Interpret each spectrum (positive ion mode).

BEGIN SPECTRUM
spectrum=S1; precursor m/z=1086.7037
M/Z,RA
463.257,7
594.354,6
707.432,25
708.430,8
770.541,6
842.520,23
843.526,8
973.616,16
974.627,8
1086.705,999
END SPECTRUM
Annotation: Tentative composition C55H97N7NaO13+. Estimated probability 0.73. Eluted at 5.2 min.
Ranked candidates for C55H97N7O13 [M+Na]+: CCC(C)C1NC(=O)C(CC(C)C)NC(=O)C(CC(=O)O)NC(=O)C(CC(C)C)NC(=O)C(CC(C)C)NC(=O)C(CC(C)C)NC(=O)C(CCC(=O)O)NC(=O)CC(CCCCCCCCCCC(C)C)OC1=O: 0.09; Pumilacidin D, CC(C)CCCCCCCCCCCC1CC(O)=NC(CCC(=O)O)C(O)=NC(CC(C)C)C(O)=NC(CC(C)C)C(O)=NC(CC(C)C)C(O)=NC(CC(=O)O)C(O)=NC(CC(C)C)C(O)=NC(C(C)C)C(=O)O1: 0.06; other: 0.85

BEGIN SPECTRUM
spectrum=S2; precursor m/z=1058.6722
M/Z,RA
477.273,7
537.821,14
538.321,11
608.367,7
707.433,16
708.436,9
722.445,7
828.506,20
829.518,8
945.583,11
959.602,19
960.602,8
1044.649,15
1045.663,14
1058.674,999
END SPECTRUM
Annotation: C53H93N7NaO13+; most likely C53H93N7O13 as [M+Na]+. No structure assigned. Class: Peptidomimetics. Estimated probability 0.86. Eluted at 4.6 min.
Peak formulas, by exact mass: 1044.649 = C52H91N7NaO13+ (loss of CH2); 1058.674 = precursor
Ranked candidates for C53H93N7O13 [M+Na]+: Pumilacidin B, CC(C)CCCCCCCCCC1CC(=O)NC(CCC(=O)O)C(=O)NC(CC(C)C)C(=O)NC(CC(C)C)C(=O)NC(CC(C)C)C(=O)NC(CC(=O)O)C(=O)NC(CC(C)C)C(=O)NC(C(C)C)C(=O)O1: 0.05; CC(C)CCCCCCCCCCC1CC(=O)NC(CCC(=O)O)C(=O)NC(CC(C)C)C(=O)NC(CC(C)C)C(=O)NC(C(C)C)C(=O)NC(CC(=O)O)C(=O)NC(CC(C)C)C(=O)NC(C(C)C)C(=O)O1 (in silico): 0.05; COC(=O)CCC1NC(=O)CC(CCCCCCCCC(C)C)OC(=O)C(C(C)C)NC(=O)C(CC(C)C)NC(=O)C(CC(=O)OC)NC(=O)C(C(C)C)NC(=O)C(CC(C)C)NC(=O)C(CC(C)C)NC1=O: 0.05; Surfactin C, CC(C)CCCCCCCCCC1CC(O)=NC(CCC(=O)O)C(O)=NC(CC(C)C)C(O)=NC(CC(C)C)C(O)=NC(C(C)C)C(O)=NC(CC(=O)O)C(O)=NC(CC(C)C)C(O)=NC(CC(C)C)C(=O)O1: 0.04; other: 0.81

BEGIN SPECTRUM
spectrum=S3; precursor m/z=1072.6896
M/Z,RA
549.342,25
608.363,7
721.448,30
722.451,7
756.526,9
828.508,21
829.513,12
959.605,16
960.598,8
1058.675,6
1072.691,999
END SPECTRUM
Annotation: C54H95N7NaO13+; most likely C54H95N7O13 as [M+Na]+. No structure assigned. Class: Peptidomimetics. Estimated probability 0.86. Eluted at 4.8 min.
Peak formulas, by exact mass: 1058.675 = C53H93N7NaO13+ (loss of CH2); 1072.691 = precursor
Ranked candidates for C54H95N7O13 [M+Na]+: CCC(C)C1NC(=O)C(CC(C)C)NC(=O)C(CC(C)C)NC(=O)C(CCC(=O)O)NC(=O)CC(CCCCCCCCCC(C)C)OC(=O)C(C(C)CC)NC(=O)C(CC(C)C)NC(=O)C(CC(=O)O)NC1=O (in silico): 0.07; [Ile4,7]Surfactin, CCCCCCCCCCCCC1CC(=O)NC(CCC(=O)O)C(=O)NC(CC(C)C)C(=O)NC(CC(C)C)C(=O)NC(C(C)CC)C(=O)NC(CC(=O)O)C(=O)NC(CC(C)C)C(=O)NC(C(C)CC)C(=O)O1: 0.04; CCCCCCCCCCCCCCCC1CC(O)=NC(CCC(=O)O)C(O)=NC(CC(C)C)C(O)=NC(CC(C)C)C(O)=NC(C)C(O)=NC(CC(=O)O)C(O)=NC(CC(C)C)C(O)=NC(CC(C)C)C(=O)O1: 0.03; other: 0.86

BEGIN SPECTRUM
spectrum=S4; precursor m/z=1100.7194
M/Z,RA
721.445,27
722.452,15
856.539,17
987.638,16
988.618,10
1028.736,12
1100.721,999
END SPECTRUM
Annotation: Tentative composition C56H99N7NaO13+. Estimated probability 0.69. Eluted at 5.3 min.
Ranked candidates for C56H99N7O13 [M+Na]+: pumilacidin C, CCC(C)C1NC(=O)C(CC(C)C)NC(=O)C(CC(=O)O)NC(=O)C(CC(C)C)NC(=O)C(CC(C)C)NC(=O)C(CC(C)C)NC(=O)C(CCC(=O)O)NC(=O)CC(CCCCCCCCCCCC(C)C)OC1=O: 0.15; other: 0.85

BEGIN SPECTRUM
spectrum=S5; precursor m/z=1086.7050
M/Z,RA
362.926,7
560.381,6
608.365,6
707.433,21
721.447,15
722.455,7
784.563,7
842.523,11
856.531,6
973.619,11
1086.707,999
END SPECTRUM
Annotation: Tentative composition C55H97N7NaO13+. Estimated probability 0.55. Eluted at 5.2 min.
Ranked candidates for C55H97N7O13 [M+Na]+: CCC(C)C1NC(=O)C(CC(C)C)NC(=O)C(CC(=O)O)NC(=O)C(CC(C)C)NC(=O)C(CC(C)C)NC(=O)C(CC(C)C)NC(=O)C(CCC(=O)O)NC(=O)CC(CCCCCCCCCCC(C)C)OC1=O: 0.22; Pumilacidin D, CC(C)CCCCCCCCCCCC1CC(O)=NC(CCC(=O)O)C(O)=NC(CC(C)C)C(O)=NC(CC(C)C)C(O)=NC(CC(C)C)C(O)=NC(CC(=O)O)C(O)=NC(CC(C)C)C(O)=NC(C(C)C)C(=O)O1: 0.03; other: 0.75

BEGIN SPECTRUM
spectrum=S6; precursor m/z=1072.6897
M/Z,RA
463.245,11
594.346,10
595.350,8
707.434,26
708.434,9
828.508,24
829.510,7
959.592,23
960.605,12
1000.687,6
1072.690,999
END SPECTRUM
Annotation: Tentative composition C54H95N7NaO13+. This scan alone may not settle the call. Estimated probability 0.73. Eluted at 5.0 min.
Ranked candidates for C54H95N7O13 [M+Na]+: CCCCCCCCCCCCCCCC1CC(O)=NC(CCC(=O)O)C(O)=NC(CC(C)C)C(O)=NC(CC(C)C)C(O)=NC(C)C(O)=NC(CC(=O)O)C(O)=NC(CC(C)C)C(O)=NC(CC(C)C)C(=O)O1: 0.11; Surfactin D, CC(C)CCCCCCCCCCC1CC(=O)NC(CCC(=O)O)C(=O)NC(CC(C)C)C(=O)NC(CC(C)C)C(=O)NC(C(C)C)C(=O)NC(CC(=O)O)C(=O)NC(CC(C)C)C(=O)NC(CC(C)C)C(=O)O1: 0.05; other: 0.84

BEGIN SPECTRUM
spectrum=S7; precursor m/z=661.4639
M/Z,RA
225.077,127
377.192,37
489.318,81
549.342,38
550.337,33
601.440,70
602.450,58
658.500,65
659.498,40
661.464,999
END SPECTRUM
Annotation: C37H66NaO8+; most likely C37H66O8 as [M+Na]+. No structure assigned. This scan alone may not settle the call. Estimated probability 0.72. Eluted at 6.4 min.
Peak formulas, by exact mass: 225.077 = C11H13O5+; 377.192 = C19H30NaO6+; 489.318 = C27H46NaO6+; 549.342 = C29H50NaO8+; 601.440 = C35H62NaO6+ (loss of C2H4O2); 661.464 = precursor

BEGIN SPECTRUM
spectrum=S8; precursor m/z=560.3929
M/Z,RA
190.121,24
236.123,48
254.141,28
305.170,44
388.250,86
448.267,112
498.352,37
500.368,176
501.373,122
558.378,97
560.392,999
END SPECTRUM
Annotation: C31H55NNaO6+; most likely C31H55NO6 as [M+Na]+. No structure assigned. This scan alone may not settle the call. Estimated probability 0.76. Eluted at 5.2 min.
Peak formulas, by exact mass: 254.141 = C13H20NO4+; 305.170 = C16H26NaO4+; 448.267 = C23H39NNaO6+; 498.352 = C29H49NNaO4+ (loss of C2H6O2); 500.368 = C29H51NNaO4+ (loss of C2H4O2); 560.392 = precursor

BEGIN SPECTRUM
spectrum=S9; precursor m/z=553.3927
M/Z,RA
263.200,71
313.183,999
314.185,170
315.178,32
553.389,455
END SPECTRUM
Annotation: C30H58NaO5S+; most likely C30H58O5S as [M+Na]+. No structure assigned. Estimated probability 0.71. Eluted at 6.1 min.
Ranked candidates for C30H58O5S [M+Na]+: Didodecyl 3,3'-sulphinylbispropionate, CCCCCCCCCCCCOC(=O)CC[S+]([O-])CCC(=O)OCCCCCCCCCCCC: 0.37; other: 0.63

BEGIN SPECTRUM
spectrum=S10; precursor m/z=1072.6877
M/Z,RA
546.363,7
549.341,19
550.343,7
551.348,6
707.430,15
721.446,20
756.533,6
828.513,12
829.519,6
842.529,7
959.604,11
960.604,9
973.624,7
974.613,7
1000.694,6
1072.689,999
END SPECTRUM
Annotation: C54H95N7NaO13+; most likely C54H95N7O13 as [M+Na]+. No structure assigned. Estimated probability 0.74. Eluted at 4.9 min.
Ranked candidates for C54H95N7O13 [M+Na]+: CCCCCCCCCCCCCCCC1CC(O)=NC(CCC(=O)O)C(O)=NC(CC(C)C)C(O)=NC(CC(C)C)C(O)=NC(C)C(O)=NC(CC(=O)O)C(O)=NC(CC(C)C)C(O)=NC(CC(C)C)C(=O)O1: 0.17; Surfactin D, CC(C)CCCCCCCCCCC1CC(=O)NC(CCC(=O)O)C(=O)NC(CC(C)C)C(=O)NC(CC(C)C)C(=O)NC(C(C)C)C(=O)NC(CC(=O)O)C(=O)NC(CC(C)C)C(=O)NC(CC(C)C)C(=O)O1: 0.08; other: 0.75

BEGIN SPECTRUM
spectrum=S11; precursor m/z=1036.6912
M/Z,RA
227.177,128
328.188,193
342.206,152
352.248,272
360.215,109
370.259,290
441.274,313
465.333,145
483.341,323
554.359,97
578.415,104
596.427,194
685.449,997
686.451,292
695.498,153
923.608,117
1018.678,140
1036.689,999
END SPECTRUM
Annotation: C53H94N7O13+; most likely C53H93N7O13 as [M+H]+. No structure assigned. Estimated probability 0.97. Eluted at 4.7 min.
Peak formulas, by exact mass: 227.177 = C12H23N2O2+; 1018.678 = C53H92N7O12+ (loss of H2O); 1036.689 = precursor
Ranked candidates for C53H93N7O13 [M+H]+: Surfactin C, CC(C)CCCCCCCCCC1CC(O)=NC(CCC(=O)O)C(O)=NC(CC(C)C)C(O)=NC(CC(C)C)C(O)=NC(C(C)C)C(O)=NC(CC(=O)O)C(O)=NC(CC(C)C)C(O)=NC(CC(C)C)C(=O)O1: 0.11; CCCCCCCCCCCCC1CC(=O)NC(CCC(=O)O)C(=O)NC(CC(C)C)C(=O)NC(CC(C)C)C(=O)NC(C(C)C)C(=O)NC(CC(=O)O)C(=O)NC(CC(C)C)C(=O)NC(CC(C)C)C(=O)O1: 0.11; CCC(C)CCCCCCCCC1CC(O)=NC(CCC(=O)O)C(O)=NC(CC(C)C)C(O)=NC(CC(C)C)C(O)=NC(C(C)C)C(O)=NC(CC(=O)O)C(O)=NC(CC(C)C)C(O)=NC(CC(C)C)C(=O)O1: 0.06; CC(C)CCCCCCCCCCC1OC(=O)C(CC(C)C)NC(=O)C(CC(C)C)NC(=O)C(CC(=O)O)NC(=O)C(C(C)C)NC(=O)C(CC(C)C)NC(=O)C(CC(C)C)NC(=O)C(CCC(=O)O)NC1=O: 0.04; other: 0.68

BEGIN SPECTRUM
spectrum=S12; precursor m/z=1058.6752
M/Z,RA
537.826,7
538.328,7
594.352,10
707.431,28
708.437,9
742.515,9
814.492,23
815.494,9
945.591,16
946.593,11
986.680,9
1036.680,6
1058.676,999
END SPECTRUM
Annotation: Tentatively CCCCCCCCCCCCCC1CC(=O)NC(CCC(=O)O)C(=O)NC(C(C)C)C(=O)NC(CC(C)C)C(=O)NC(C(C)C)C(=O)NC(CC(=O)O)C(=O)NC(CC(C)C)C(=O)NC(CC(C)C)C(=O)O1 or a related isomer (C53H93N7O13, [M+Na]+). Class: Peptidomimetics. Estimated probability 0.50. Eluted at 4.7 min.

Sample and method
Source given for the study: Actnobacteria
Mass spectrometer: Bruker micrOTOF-QII
Preparation in this study: Marine actinobacterial strains cultured and extracted; analysed by LC-MS on a Bruker micrOTOF-QII.
Method: Bruker micrOTOF-QII LC-MS
Strain: CNX834
Study: Actinobacteria - 1000Strains
